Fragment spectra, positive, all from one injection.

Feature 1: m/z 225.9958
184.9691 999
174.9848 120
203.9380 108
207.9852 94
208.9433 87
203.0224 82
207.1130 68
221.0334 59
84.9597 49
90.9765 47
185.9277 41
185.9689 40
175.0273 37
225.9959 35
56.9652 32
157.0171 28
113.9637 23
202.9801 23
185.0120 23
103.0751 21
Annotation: Likely inorganic or metal-containing ion. Observed at 55 s.

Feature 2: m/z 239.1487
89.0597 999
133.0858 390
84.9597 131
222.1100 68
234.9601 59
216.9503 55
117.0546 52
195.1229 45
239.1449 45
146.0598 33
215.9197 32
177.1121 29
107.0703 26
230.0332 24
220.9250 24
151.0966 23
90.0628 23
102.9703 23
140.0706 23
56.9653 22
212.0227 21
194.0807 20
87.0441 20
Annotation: Likely pentaethylene glycol, OCCOCCOCCOCCOCCO (C10H22O6, [M+H]+). Observed at 61 s.
Structure candidates for C10H22O6 [M+H]+, most likely first: 85% pentaethylene glycol, OCCOCCOCCOCCOCCO; 15% something else
Annotated peaks: 89.0597 C4H9O2+ (piece *CCOCCO); 117.0546 C5H9O3+ loss of C5H14O3; 195.1229 C8H19O5+ loss of C2H4O

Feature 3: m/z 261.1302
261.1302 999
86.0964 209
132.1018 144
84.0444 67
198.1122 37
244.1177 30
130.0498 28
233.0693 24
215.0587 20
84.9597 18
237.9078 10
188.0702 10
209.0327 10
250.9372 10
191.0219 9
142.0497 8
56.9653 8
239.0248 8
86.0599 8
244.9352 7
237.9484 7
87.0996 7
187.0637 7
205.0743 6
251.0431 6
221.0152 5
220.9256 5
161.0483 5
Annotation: Fragments with one fitting formula: 132.1018 C6H14NO2+, 86.0964 C5H12N+, 84.0444 C4H6NO+. Observed at 61 s.

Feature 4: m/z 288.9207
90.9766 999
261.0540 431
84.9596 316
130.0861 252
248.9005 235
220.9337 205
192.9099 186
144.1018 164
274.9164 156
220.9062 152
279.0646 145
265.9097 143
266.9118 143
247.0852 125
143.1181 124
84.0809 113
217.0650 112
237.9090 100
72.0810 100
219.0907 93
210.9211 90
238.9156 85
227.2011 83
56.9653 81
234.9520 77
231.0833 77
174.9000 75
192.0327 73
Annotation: Likely inorganic or metal-containing ion. A better scan would help confirm this. Observed at 60 s.

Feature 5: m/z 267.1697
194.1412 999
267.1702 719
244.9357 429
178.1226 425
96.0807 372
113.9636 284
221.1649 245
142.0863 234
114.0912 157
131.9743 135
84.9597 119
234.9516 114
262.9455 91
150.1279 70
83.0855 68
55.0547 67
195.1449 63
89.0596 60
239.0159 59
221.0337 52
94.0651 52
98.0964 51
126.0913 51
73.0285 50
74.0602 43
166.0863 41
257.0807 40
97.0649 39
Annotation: Tentative composition C14H23N2O3+. Observed at 60 s.
Annotated peaks: 55.0547 C4H7+; 73.0285 C3H5O2+ loss of C11H18N2O; 74.0602 C3H8NO+ loss of C11H15NO2; 83.0855 C6H11+ loss of C8H12N2O3; 94.0651 C6H8N+ loss of C8H15NO3; 96.0807 C6H10N+ loss of C8H13NO3; 98.0964 C6H12N+ loss of C8H11NO3; 114.0912 C6H12NO+ loss of C8H11NO2; 126.0913 C7H12NO+ loss of C7H11NO2; 142.0863 C7H12NO2+ loss of C7H11NO; 150.1279 C10H16N+ loss of C4H7NO3; 166.0863 C9H12NO2+ loss of C5H11NO; 178.1226 C11H16NO+ loss of C3H7NO2; 194.1412 C11H18N2O+•; 221.1649 C13H21N2O+ loss of CH2O2; 267.1702 C14H23N2O3+ precursor

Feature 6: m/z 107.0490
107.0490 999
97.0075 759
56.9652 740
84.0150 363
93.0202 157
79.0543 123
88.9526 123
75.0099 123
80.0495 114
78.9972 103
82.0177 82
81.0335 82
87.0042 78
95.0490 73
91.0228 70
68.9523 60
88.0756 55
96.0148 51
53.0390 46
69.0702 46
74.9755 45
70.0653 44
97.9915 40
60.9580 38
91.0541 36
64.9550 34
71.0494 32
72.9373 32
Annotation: Composition C7H7O+; not identified further. May be an in-source fragment. Much of the strong signal is not assigned to this ion. Observed at 54 s.

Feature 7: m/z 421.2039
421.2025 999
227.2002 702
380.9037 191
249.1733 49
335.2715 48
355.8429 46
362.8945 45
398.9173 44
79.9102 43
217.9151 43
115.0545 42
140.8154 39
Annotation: Likely formula C17H34O10 ([M+Na]+, ion C17H34NaO10+). Another ion of the same compound would help confirm this. Observed at 60 s.
Annotated peaks: 115.0545 C9H7+; 227.2002 C14H27O2+ loss of C3H7NaO8; 421.2025 C17H34NaO10+ precursor

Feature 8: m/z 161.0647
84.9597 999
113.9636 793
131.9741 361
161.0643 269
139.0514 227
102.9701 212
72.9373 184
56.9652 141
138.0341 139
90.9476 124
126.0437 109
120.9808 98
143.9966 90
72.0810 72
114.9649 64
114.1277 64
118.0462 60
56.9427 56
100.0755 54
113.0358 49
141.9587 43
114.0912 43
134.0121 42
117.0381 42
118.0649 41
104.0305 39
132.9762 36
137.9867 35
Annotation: Not annotated. Observed at 57 s.

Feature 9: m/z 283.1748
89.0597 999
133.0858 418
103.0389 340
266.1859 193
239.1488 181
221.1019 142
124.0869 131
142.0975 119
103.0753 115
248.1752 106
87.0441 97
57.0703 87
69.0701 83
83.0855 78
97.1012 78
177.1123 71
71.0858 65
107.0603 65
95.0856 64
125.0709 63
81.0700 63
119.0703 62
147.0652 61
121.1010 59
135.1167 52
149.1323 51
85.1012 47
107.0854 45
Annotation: Likely Hexaethylene glycol, OCCOCCOCCOCCOCCOCCO (C12H26O7, [M+H]+). Observed at 56 s.
Structure candidates for C12H26O7 [M+H]+, most likely first: 79% Hexaethylene glycol, OCCOCCOCCOCCOCCOCCO; 21% something else
Annotated peaks: 57.0703 C4H9+; 69.0701 C5H9+; 71.0858 C5H11+; 81.0700 C6H9+; 83.0855 C6H11+; 85.1012 C6H13+ loss of C6H14O7; 87.0441 C4H7O2+ loss of C8H20O5; 89.0597 C4H9O2+ (piece *CCOCCO); 95.0856 C7H11+ loss of C5H16O7; 97.1012 C7H13+ loss of C5H14O7; 103.0389 C4H7O3+ loss of C8H20O4; 103.0753 C5H11O2+ loss of C7H16O5; 107.0854 C8H11+ loss of C4H16O7; 119.0703 C5H11O3+ (piece *COCCOCCO); 121.1010 C9H13+ loss of C3H14O7; 135.1167 C10H15+ loss of C2H12O7; 147.0652 C6H11O4+ loss of C6H16O3; 149.1323 C11H17+ loss of CH10O7; 177.1123 C8H17O4+ (piece *CCOCCOCCOCCO); 221.1019 C9H17O6+ loss of C3H10O; 239.1488 C10H23O6+ loss of C2H4O

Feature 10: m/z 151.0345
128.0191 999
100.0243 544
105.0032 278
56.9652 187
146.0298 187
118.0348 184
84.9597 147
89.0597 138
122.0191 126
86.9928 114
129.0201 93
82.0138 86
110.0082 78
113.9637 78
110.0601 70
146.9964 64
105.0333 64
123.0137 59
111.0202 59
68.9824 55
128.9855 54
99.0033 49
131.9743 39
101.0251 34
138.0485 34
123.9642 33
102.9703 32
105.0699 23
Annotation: Reads as magnesium adduct ion (MgC5H7N2O2+). A better scan would help confirm this. Observed at 59 s.

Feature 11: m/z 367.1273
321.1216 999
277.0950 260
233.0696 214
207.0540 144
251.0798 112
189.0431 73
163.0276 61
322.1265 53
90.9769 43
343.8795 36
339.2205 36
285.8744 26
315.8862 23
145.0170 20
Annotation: Tentative composition C18H20N2NaO5+. Another ion of the same compound would help confirm this. Observed at 61 s.
Annotated peaks: 189.0431 C11H6N2Na+ loss of C7H14O5; 251.0798 C13H12N2NaO2+ loss of C5H8O3; 277.0950 C15H14N2NaO2+ loss of C3H6O3; 321.1216 C17H18N2NaO3+ loss of CH2O2

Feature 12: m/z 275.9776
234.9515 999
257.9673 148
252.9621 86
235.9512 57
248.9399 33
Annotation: Likely inorganic or metal-containing ion. Observed at 59 s.

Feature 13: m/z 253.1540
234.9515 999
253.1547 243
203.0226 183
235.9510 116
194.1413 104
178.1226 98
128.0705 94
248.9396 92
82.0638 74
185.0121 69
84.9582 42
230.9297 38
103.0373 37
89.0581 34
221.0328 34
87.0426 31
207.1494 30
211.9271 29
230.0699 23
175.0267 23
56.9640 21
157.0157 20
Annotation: Tentative composition C13H21N2O3+. A better scan would help confirm this. Much of the strong signal is not assigned to this ion. Observed at 59 s.

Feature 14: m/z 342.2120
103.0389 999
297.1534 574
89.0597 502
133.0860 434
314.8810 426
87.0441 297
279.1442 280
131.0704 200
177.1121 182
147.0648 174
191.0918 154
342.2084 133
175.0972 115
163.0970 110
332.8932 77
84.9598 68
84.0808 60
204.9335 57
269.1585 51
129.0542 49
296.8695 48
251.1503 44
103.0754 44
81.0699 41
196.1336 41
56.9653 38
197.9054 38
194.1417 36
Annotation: [M+NH4]+ of C14H28O8; a weak lead is CCOC(=O)COCCOCCOCCOCCOCCO or something close to it. Observed at 55 s.
Structure candidates for C14H28O8 [M+NH4]+, most likely first: 42% CCOC(=O)COCCOCCOCCOCCOCCO; 58% something else
Annotated peaks: 81.0699 C6H9+; 87.0441 C4H7O2+; 89.0597 C4H9O2+; 103.0389 C4H7O3+; 103.0754 C5H11O2+; 129.0542 C6H9O3+; 131.0704 C6H11O3+; 147.0648 C6H11O4+ loss of C8H21NO4; 163.0970 C7H15O4+ loss of C7H17NO4; 175.0972 C8H15O4+ loss of C6H17NO4; 177.1121 C8H17O4+ loss of C6H15NO4; 196.1336 C11H18NO2+ loss of C3H14O6; 269.1585 C11H25O7+ loss of C3H7NO; 279.1442 C12H23O7+ loss of C2H9NO; 297.1534 C12H25O8+ loss of C2H7N; 342.2084 C14H32NO8+ precursor

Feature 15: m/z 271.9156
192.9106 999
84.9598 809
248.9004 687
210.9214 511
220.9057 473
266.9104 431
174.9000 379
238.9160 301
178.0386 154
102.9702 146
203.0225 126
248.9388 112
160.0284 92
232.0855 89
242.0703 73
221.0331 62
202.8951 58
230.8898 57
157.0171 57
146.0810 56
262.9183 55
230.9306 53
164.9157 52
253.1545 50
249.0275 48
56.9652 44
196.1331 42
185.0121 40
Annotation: Likely inorganic or metal-containing ion. Observed at 58 s.

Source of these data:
Organism: Homo sapiens
MS platform: Q Exactive
Study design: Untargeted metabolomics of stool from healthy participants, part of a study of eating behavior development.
Material: stool
Extract: ethanol-water (9:1)
Clinical group: healthy
Method: C18 RP-UHPLC, Q Exactive, positive mode
Title: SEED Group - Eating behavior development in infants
Tags: Metabolomics
